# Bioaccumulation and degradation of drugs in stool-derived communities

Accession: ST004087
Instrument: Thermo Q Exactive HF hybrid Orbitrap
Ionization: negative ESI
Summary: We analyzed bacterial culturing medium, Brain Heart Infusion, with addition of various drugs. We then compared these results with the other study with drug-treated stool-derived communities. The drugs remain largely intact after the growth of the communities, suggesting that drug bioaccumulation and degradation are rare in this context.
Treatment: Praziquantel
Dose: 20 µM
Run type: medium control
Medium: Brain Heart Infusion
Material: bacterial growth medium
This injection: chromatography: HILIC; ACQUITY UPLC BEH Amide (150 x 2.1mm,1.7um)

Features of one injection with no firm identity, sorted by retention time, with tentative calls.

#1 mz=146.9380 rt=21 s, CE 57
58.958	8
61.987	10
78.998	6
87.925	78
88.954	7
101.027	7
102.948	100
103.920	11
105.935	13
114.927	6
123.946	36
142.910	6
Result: Likely inorganic or metal-containing ion. Estimated probability 0.80.

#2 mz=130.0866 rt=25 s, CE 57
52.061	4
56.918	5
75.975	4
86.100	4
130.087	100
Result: Tentative composition C6H12NO2-.

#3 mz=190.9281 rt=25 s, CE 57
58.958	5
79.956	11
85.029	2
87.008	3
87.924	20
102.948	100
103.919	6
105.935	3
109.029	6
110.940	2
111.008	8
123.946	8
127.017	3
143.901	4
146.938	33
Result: Likely inorganic or metal-containing ion. Estimated probability 0.80.

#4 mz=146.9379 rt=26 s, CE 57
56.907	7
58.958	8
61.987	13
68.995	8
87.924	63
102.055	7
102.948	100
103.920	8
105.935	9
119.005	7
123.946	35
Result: Likely inorganic or metal-containing ion. Estimated probability 0.80.

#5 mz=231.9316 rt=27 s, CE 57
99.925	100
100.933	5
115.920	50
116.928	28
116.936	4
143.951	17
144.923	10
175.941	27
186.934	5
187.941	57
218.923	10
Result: Likely inorganic or metal-containing ion. Estimated probability 0.80.

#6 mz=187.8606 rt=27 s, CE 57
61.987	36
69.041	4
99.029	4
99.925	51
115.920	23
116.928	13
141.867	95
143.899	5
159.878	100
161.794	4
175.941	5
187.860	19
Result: Likely inorganic or metal-containing ion. Estimated probability 0.80.

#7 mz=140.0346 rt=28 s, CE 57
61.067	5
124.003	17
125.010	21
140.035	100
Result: Ion C6H6NO3-, likely [M-H]- of C6H7NO3; structure open. Estimated probability 0.82.
Ranked candidates for C6H7NO3 [M-H]-: 3-ethyl-4-hydroxypyrrole-2,5-dione, CCC1=C(O)C(=O)NC1=O 13%; 3-hydroxy-4-methoxy-1H-pyridin-2-one, COc1cc[nH]c(=O)c1O 4%; 3-methoxy-4-methylpyrrole-2,5-dione, COC1=C(C)C(=O)NC1=O 3%; none of these 80%

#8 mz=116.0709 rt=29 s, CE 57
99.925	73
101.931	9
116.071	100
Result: Composition C5H10NO2-; not identified further. A better scan would help confirm this.

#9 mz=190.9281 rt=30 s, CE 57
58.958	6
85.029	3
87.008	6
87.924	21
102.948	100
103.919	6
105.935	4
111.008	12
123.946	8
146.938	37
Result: Likely inorganic or metal-containing ion. Estimated probability 0.80.

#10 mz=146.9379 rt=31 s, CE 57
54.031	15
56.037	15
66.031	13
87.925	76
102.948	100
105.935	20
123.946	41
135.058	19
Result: Reads as iron adduct ion (FeC2H3O4-). Estimated probability 0.96.

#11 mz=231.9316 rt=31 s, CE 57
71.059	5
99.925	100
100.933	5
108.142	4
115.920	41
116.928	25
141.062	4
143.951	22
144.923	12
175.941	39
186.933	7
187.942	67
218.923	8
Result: Likely inorganic or metal-containing ion. Estimated probability 0.80.

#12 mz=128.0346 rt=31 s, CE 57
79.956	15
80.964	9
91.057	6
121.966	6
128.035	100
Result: Tentative composition C5H6NO3-.

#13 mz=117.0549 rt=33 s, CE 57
59.013	42	C2H3O2-
64.947	5
66.070	5
71.049	42	C4H7O-
73.029	33	C3H5O2-
99.925	100
100.925	6
117.055	37	C5H9O3- precursor
Result: Composition C5H9O3-; not identified further. Estimated probability 0.99.

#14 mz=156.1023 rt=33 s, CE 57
61.068	8
78.915	9
80.095	9
82.065	14	C5H8N-
92.859	9
95.944	10
98.024	14	C4H4NO2-
112.017	8
128.107	29	C7H14NO-
156.102	100	C8H14NO2- precursor
Result: Tentative composition C8H14NO2-. Estimated probability 0.74.

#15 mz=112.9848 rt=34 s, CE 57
68.995	100	CF3-
112.985	4	C2F3O2- precursor
Result: [M-H]- of C2HF3O2, probably Trifluoroacetic acid, O=C(O)C(F)(F)F. Estimated probability 0.77.
Ranked candidates for C2HF3O2 [M-H]-: Trifluoroacetic acid, O=C(O)C(F)(F)F 77%; none of these 23%
